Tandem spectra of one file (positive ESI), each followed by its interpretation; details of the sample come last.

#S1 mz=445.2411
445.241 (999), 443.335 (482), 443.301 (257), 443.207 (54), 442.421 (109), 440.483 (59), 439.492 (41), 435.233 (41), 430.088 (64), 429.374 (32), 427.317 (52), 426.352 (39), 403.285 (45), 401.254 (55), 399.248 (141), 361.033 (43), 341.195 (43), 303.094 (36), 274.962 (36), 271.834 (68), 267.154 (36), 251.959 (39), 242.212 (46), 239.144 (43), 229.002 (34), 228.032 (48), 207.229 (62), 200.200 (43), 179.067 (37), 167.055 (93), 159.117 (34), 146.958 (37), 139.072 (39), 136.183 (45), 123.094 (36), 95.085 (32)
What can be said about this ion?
Precursor loses CO2 to 401.254. Small ions: 159.117 C12H15+, 95.085 C7H11+. Retention 592 s.

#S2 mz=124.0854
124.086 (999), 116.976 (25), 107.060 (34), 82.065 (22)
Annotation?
Ion C6H10N3+, likely [M+H]+ of C6H9N3; structure open. Retention 605 s.
Structure candidates for C6H9N3 [M+H]+, most likely first: 2-amino-4,6-dimethylpyrimidine, Cc1cc(C)nc(N)n1 (0.20) | other (0.80)
Assigned peaks: 124.086 C6H10N3+ (precursor) | 107.060 C6H7N2+ (NH3 lost) | 82.065 C5H8N+ (CH2N2 lost)

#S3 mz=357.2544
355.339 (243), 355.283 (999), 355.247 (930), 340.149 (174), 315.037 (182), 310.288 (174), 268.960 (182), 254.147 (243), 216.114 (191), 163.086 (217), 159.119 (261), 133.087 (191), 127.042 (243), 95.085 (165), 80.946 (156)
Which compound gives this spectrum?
Small ions: 133.087 C6H13O3+, 95.085 C7H11+. Commonly read as 133.087 (polyethylene glycol unit), though other structures fit. Retention 607 s.

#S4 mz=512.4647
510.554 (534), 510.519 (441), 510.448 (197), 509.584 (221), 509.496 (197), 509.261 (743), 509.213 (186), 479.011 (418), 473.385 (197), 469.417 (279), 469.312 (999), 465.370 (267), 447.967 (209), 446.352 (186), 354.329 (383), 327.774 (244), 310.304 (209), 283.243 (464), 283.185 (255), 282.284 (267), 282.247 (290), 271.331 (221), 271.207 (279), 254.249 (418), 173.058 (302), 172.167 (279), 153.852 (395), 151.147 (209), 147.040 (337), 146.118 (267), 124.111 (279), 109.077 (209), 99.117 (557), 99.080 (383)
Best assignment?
Small ions: 109.077 C6H9N2+, 99.117 C7H15+. Retention 612 s.

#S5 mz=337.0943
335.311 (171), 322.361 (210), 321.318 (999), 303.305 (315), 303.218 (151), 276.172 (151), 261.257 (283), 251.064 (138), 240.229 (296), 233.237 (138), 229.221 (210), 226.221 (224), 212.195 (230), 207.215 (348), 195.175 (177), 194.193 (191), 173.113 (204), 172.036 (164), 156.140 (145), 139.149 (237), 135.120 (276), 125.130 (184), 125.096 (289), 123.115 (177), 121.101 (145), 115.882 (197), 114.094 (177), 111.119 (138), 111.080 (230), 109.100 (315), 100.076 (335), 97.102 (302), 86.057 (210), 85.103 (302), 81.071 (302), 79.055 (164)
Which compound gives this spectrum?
Small ions: 139.149 C10H19+, 121.101 C9H13+, 100.076 C5H10NO+, 97.102 C7H13+, 81.071 C6H9+, 79.055 C6H7+. Retention 612 s.

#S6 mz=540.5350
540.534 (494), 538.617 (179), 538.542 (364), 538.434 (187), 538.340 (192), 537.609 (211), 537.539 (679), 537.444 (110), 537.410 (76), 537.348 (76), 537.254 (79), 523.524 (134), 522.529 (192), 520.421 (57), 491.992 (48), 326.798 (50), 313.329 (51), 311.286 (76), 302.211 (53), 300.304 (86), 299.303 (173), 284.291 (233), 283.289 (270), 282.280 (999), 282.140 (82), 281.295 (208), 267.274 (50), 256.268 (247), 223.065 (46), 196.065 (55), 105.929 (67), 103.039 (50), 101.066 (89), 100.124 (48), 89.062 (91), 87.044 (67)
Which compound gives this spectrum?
Ion formula C34H70NO3+; adduct and structure open. Much of the strong signal is not assigned to this ion. Retention 616 s.

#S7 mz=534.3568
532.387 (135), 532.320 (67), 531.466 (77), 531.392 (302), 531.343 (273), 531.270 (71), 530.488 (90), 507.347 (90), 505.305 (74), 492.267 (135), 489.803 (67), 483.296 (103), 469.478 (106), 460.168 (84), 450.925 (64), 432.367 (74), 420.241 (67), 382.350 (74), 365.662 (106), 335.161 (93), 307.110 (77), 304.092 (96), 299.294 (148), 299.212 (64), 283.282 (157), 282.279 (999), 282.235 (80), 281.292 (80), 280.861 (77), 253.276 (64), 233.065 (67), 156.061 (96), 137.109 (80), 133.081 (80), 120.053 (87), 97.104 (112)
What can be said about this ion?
Best ion formula, uncertain: C27H53NO7P+. Retention 621 s.

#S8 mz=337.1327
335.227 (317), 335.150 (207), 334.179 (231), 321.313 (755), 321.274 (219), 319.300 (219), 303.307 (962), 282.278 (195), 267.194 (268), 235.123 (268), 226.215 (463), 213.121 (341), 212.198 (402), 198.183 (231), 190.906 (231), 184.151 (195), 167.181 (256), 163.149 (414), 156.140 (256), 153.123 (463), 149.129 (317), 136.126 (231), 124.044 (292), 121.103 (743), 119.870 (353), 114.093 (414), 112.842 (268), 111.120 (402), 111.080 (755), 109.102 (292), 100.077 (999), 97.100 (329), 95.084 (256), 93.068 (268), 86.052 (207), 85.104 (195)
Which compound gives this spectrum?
Small ions: 167.181 C12H23+, 163.149 C12H19+, 156.140 C9H18NO+, 121.103 C9H13+, 109.102 C8H13+, 100.077 C5H10NO+. Retention 622 s.

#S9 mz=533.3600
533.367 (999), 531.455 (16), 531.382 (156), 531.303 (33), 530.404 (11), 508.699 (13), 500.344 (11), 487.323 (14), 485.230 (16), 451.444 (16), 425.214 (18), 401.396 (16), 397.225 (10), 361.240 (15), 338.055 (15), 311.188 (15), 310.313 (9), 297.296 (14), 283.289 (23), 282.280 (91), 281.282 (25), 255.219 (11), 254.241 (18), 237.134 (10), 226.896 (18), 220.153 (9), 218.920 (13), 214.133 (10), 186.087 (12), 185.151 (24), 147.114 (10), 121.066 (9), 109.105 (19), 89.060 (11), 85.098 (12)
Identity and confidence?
Small ions: 121.066 C8H9O+, 89.060 C4H9O2+. Retention 623 s.

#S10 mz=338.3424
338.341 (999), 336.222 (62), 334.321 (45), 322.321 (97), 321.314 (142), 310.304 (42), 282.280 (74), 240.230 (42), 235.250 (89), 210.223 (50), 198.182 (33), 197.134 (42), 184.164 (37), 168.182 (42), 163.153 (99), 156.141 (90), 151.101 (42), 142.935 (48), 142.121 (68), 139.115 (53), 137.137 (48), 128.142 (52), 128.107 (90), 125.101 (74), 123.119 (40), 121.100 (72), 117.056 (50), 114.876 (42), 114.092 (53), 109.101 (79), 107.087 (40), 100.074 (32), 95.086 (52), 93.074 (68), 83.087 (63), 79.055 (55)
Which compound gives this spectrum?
Ion formula C22H44NO+; adduct and structure open. Retention 628 s.

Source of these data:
Instrument: maXis
Study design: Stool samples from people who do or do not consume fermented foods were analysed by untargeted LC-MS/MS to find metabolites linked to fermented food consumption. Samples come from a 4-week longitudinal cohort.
Run type: blank
Project: Danone fermentation study
